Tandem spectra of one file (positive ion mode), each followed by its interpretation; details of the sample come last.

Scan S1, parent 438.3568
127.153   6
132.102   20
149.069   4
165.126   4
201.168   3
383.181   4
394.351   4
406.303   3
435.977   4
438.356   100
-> Ion formula probably C24H49NNaO4+. Another ion of the same compound would help confirm this. It comes off at 6.4 min.

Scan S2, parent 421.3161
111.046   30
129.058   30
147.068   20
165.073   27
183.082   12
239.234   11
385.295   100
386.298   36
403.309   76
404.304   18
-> Ion formula probably C22H45O7+. A better scan would help confirm this. It comes off at 6.4 min.

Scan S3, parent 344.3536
109.106   10
141.129   7 <C9H17O+>
288.115   5
308.271   6
326.340   65 <C21H44NO+ (H2O lost)>
327.180   5
327.265   9
327.345   23
342.289   7
344.352   100 <C21H46NO2+ precursor>
-> Ion formula probably C21H46NO2+. A better scan would help confirm this. (p = 0.77). It comes off at 6.3 min.

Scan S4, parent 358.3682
85.066   6 <C5H9O+>
95.084   5
119.085   4
310.346   10 <C21H44N+ (CH4O2 lost)>
311.347   5
322.350   6
339.340   5
340.356   67 <C22H46NO+ (H2O lost)>
341.355   15
358.368   100 <C22H48NO2+ precursor>
-> Ion formula probably C22H48NO2+. (p = 0.89). It comes off at 6.6 min.

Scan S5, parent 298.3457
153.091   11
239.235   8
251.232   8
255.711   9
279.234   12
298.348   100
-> Ion formula probably C20H44N+. A better scan would help confirm this. It comes off at 6.4 min.

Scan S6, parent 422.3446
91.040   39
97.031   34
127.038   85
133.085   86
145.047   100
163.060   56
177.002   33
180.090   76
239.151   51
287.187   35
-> Ion formula probably C22H48NO6+. A better scan would help confirm this. Some main peaks are unassigned, so the spectrum may be mixed. It comes off at 6.5 min.

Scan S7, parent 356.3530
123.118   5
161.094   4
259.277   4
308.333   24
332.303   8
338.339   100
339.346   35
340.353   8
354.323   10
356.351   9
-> Ion C22H46NO2+, likely [M+H]+ of C22H45NO2; structure open. It comes off at 6.5 min.

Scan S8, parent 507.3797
89.057   7
115.073   3
177.110   17
227.196   9
271.169   3
283.172   4
324.327   100 <C21H42NO+>
325.329   26
457.216   4
507.381   53 <C26H55N2O5S+ precursor>
-> Ion formula probably C26H55N2O5S+. A better scan would help confirm this. (p = 0.73). It comes off at 6.3 min.
Possible structures (probability): CCCCCCCCCCCCCCCCCC(=O)NCCC[N+](C)(C)CC(O)CS(=O)(=O)[O-] as [M+H]+ (0.30); CC(C)CCCCCCCCCCCCCCC(=O)NCCC[N+](C)(C)CC(O)CS(=O)(=O)O as [M]+ (0.07); not listed (0.63)

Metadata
Source: Homo sapiens
Mass spectrometer: maXis
Preparation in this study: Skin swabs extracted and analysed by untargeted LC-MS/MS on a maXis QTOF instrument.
Material: skin swab
Clinical group: psoriasis
Dataset: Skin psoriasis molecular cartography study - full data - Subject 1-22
